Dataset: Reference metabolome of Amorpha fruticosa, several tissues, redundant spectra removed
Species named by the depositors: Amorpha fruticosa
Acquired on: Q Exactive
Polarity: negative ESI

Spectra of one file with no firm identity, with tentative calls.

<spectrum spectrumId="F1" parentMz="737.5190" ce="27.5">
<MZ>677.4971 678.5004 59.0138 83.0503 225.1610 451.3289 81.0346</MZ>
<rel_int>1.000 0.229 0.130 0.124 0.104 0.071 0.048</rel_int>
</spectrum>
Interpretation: Precursor loses C2H4O2 to 677.4971. Small ions: 83.0503 C5H7O-, 59.0138 C2H3O2-.

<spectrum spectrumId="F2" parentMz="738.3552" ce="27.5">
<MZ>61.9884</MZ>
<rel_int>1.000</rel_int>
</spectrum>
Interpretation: Formula candidates: C33H56NO17- (score 0.79, explains 93%).

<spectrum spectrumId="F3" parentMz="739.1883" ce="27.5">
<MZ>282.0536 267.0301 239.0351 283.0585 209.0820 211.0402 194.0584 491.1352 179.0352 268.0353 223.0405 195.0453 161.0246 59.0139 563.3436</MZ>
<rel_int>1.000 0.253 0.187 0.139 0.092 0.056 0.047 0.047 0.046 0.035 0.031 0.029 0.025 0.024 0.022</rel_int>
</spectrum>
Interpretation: Ion formula probably C36H35O17-. Estimated probability 0.70.
Peaks:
- m/z 179.0352 C9H7O4-
- m/z 209.0820 C11H13O4-
- m/z 211.0402 C13H7O3-
- m/z 282.0536 C16H10O5-•
- m/z 491.1352 C27H23O9-
